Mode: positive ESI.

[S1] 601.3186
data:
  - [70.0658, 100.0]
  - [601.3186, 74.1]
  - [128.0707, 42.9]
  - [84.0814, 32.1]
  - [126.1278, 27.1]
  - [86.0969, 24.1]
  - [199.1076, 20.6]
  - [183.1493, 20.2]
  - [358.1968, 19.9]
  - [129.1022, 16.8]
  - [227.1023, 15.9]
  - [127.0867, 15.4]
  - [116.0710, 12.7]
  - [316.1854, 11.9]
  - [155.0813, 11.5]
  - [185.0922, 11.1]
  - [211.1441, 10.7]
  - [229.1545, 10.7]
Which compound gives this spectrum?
Low-mass fragments fit 129.1022 C6H13N2O+, 128.0707 C6H10NO2+, 127.0867 C6H11N2O+, 126.1278 C8H16N+, 116.0710 C5H10NO2+, 86.0969 C5H12N+, 84.0814 C5H10N+, 70.0658 C4H8N+. Commonly read as 86.0969 (leucine or isoleucine immonium), 84.0814 (lysine or pipecolate immonium), 70.0658 (proline immonium), though other structures fit. Tentative formulas, best first: C26H45N6O10+, score 0.41. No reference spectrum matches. Eluted at 7.5 min.

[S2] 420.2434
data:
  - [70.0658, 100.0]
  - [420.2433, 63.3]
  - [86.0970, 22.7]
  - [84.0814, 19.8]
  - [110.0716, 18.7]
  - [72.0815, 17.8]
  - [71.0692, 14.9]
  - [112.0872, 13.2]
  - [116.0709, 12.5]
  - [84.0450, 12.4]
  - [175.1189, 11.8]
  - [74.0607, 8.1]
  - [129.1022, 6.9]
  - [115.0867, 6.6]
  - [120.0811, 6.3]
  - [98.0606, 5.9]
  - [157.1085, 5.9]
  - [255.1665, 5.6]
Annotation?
Low-mass fragments fit 157.1085 C6H13N4O+, 129.1022 C6H13N2O+, 120.0811 C8H10N+, 116.0709 C5H10NO2+, 115.0867 C5H11N2O+, 112.0872 C5H10N3+, 110.0716 C5H8N3+, 98.0606 C5H8NO+, 86.0970 C5H12N+, 84.0814 C5H10N+, 84.0450 C4H6NO+, 74.0607 C3H8NO+, 72.0815 C4H10N+. Commonly read as 110.0716 (histidine immonium), 86.0970 (leucine or isoleucine immonium), 84.0814 (lysine or pipecolate immonium), though other structures fit. Formula: undetermined. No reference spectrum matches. Eluted at 7.4 min.

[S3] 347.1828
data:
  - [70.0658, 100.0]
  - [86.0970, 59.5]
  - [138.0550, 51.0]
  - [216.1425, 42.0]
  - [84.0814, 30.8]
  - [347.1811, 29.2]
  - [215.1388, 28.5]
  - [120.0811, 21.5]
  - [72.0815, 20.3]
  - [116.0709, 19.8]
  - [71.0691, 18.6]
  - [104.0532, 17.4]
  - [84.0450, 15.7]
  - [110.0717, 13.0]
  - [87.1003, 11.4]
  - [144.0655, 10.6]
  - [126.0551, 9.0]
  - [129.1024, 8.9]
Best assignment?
Tentative composition C15H28N3O4S+. The selected precursor is its M+1 isotope peak. (p = 0.60). Eluted at 7.6 min.

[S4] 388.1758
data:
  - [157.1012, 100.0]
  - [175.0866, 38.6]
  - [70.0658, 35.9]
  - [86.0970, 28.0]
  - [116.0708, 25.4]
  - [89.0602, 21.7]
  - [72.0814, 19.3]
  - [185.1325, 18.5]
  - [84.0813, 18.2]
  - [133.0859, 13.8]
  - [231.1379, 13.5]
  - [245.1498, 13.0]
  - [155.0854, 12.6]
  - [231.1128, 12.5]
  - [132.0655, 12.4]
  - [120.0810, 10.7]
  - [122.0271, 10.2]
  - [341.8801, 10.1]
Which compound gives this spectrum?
Low-mass fragments fit 157.1012 C12H13+, 155.0854 C12H11+, 133.0859 C6H13O3+, 132.0655 C5H10NO3+, 120.0810 C8H10N+, 116.0708 C5H10NO2+, 89.0602 C4H9O2+, 86.0970 C5H12N+, 84.0813 C5H10N+, 72.0814 C4H10N+, 70.0658 C4H8N+. Commonly read as 89.0602 (polyethylene glycol unit), 86.0970 (leucine or isoleucine immonium), 84.0813 (lysine or pipecolate immonium), though other structures fit. Formula: undetermined. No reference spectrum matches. Eluted at 8.1 min.

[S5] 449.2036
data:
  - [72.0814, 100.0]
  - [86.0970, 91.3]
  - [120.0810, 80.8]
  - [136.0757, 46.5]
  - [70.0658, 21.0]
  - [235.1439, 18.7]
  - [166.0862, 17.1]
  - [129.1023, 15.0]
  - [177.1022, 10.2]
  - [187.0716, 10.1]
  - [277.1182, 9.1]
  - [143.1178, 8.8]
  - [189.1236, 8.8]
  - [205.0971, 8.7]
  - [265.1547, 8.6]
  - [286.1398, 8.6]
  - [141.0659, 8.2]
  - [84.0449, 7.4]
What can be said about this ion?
Ion C21H29N4O7+, likely [M+H]+ of C21H28N4O7; structure open. A better scan would help confirm this. (p = 0.82). Eluted at 8.0 min.
Peak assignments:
- 70.0658 C4H8N+
- 72.0814 C4H10N+
- 84.0449 C4H6NO+
- 86.0970 C5H12N+
- 120.0810 C8H10N+
- 129.1023 C6H13N2O+
- 136.0757 C8H10NO+
- 141.0659 C6H9N2O2+
- 143.1178 C7H15N2O+
- 166.0862 C9H12NO2+
- 177.1022 C10H13N2O+
- 187.0716 C7H11N2O4+
- 189.1236 C8H17N2O3+
- 205.0971 C11H13N2O2+
- 235.1439 C13H19N2O2+
- 265.1547 C14H21N2O3+
- 277.1182 C14H17N2O4+
- 286.1398 C12H20N3O5+

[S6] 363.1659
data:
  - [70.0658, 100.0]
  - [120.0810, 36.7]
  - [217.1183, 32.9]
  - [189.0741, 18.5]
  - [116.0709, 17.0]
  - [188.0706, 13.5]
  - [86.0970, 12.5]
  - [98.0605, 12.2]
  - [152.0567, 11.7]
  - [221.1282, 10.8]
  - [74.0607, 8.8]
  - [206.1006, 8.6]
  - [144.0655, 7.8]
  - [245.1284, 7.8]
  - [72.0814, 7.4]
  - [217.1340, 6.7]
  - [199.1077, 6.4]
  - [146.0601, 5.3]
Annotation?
Tentative composition C17H23N4O5+. (p = 0.57). Eluted at 7.8 min.
Peak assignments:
- 70.0658 C4H8N+
- 72.0814 C4H10N+
- 74.0607 C3H8NO+
- 86.0970 C5H12N+
- 98.0605 C5H8NO+
- 116.0709 C5H10NO2+
- 120.0810 C8H10N+
- 144.0655 C6H10NO3+
- 146.0601 C9H8NO+
- 152.0567 C4H10NO5+
- 188.0706 C11H10NO2+
- 199.1077 C9H15N2O3+
- 217.1183 C9H17N2O4+
- 217.1340 C13H17N2O+
- 221.1282 C12H17N2O2+
- 245.1284 C14H17N2O2+

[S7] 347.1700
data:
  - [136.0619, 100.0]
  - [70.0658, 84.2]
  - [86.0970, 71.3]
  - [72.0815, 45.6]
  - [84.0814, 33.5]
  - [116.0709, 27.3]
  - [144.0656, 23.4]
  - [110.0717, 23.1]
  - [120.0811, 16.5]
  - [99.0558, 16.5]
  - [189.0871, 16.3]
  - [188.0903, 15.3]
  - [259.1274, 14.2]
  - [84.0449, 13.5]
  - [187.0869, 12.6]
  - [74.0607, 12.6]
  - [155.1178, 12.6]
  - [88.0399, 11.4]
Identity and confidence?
Low-mass fragments fit 155.1178 C8H15N2O+, 144.0656 C6H10NO3+, 136.0619 C5H6N5+, 120.0811 C8H10N+, 116.0709 C5H10NO2+, 110.0717 C5H8N3+, 99.0558 C4H7N2O+, 88.0399 C3H6NO2+, 86.0970 C5H12N+, 84.0814 C5H10N+, 84.0449 C4H6NO+, 74.0607 C3H8NO+. Commonly read as 136.0619 (protonated adenine), 120.0811 (phenylalanine immonium), 110.0717 (histidine immonium), though other structures fit. Formula: undetermined. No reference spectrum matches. Eluted at 7.7 min.

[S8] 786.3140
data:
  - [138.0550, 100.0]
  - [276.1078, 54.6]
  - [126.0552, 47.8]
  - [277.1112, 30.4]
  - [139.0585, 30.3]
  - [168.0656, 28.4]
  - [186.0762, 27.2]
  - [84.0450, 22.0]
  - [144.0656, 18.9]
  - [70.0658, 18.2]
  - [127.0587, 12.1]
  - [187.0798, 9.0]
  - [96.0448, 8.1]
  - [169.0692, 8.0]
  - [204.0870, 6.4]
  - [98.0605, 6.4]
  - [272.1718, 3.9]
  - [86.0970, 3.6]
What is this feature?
Low-mass fragments fit 168.0656 C8H10NO3+, 144.0656 C6H10NO3+, 138.0550 C7H8NO2+, 126.0552 C6H8NO2+, 98.0605 C5H8NO+, 96.0448 C5H6NO+, 84.0450 C4H6NO+. Commonly read as 84.0450 (glutamate or glutamine fragment), though other structures fit. Formula: undetermined. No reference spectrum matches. Eluted at 7.8 min.

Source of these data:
Organism or sample type: Streptomyces clavuligerus
Acquired on: Q Exactive
Extract: methanol
Genotype: nocE overexpression
Project: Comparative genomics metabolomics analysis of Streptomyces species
